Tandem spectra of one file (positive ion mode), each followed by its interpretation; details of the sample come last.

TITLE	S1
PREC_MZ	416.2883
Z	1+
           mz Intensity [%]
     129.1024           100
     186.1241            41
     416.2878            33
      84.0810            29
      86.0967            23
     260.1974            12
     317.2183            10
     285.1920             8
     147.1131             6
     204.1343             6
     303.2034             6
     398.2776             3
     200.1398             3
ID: Ranked ion formulas (unconfirmed): C19H38N5O5+ 0.41. Fragments with one fitting formula: 147.1131 C6H15N2O2+, 129.1024 C6H13N2O+, 86.0967 C5H12N+, 84.0810 C5H10N+. Retention 145 s.

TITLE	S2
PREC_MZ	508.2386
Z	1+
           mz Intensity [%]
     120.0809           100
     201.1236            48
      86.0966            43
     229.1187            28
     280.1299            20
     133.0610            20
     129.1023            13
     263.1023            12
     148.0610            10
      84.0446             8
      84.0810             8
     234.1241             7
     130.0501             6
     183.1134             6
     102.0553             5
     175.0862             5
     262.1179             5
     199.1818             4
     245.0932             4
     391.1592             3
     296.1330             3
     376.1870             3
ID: Fragments with one fitting formula: 130.0501 C5H8NO3+, 120.0809 C8H10N+, 102.0553 C4H8NO2+, 86.0966 C5H12N+, 84.0810 C5H10N+, 84.0446 C4H6NO+. Retention 146 s.

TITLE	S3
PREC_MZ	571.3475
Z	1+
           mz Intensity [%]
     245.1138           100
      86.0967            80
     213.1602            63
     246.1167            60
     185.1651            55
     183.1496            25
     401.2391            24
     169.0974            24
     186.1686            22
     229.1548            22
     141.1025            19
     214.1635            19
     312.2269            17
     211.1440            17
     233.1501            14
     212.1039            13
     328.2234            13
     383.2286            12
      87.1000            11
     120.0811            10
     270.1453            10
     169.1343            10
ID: Best ion formula, uncertain: C26H47N6O8+. Another ion of the same compound would help confirm this. Estimated probability 0.58. Retention 151 s.
Annotated peaks: 86.0967 C5H12N+; 120.0811 C8H10N+; 141.1025 C7H13N2O+; 169.0974 C8H13N2O2+; 169.1343 C9H17N2O+; 183.1496 C10H19N2O+; 185.1651 C10H21N2O+; 211.1440 C11H19N2O2+; 212.1039 C9H14N3O3+; 213.1602 C11H21N2O2+; 229.1548 C11H21N2O3+; 246.1167 C17H14N2+•; 270.1453 C12H20N3O4+; 328.2234 C16H30N3O4+; 383.2286 C18H31N4O5+; 401.2391 C18H33N4O6+

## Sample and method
Source: Bacillus subtilis
Acquired on: Q Exactive
Study design: Bacillus subtilis variants recovered before (pre-ST) and after (post-ST) coculture with the soil fungus Setophoma terrestris were profiled by LC-MS/MS. The study asks how the metabolome changed, notably lipopeptides, and what drives the gain of antifungal activity. Many runs here (Bsub4_N) are bioactivity-guided fractions.
Dataset: Bacillus-Fungus interaction IV
Accession: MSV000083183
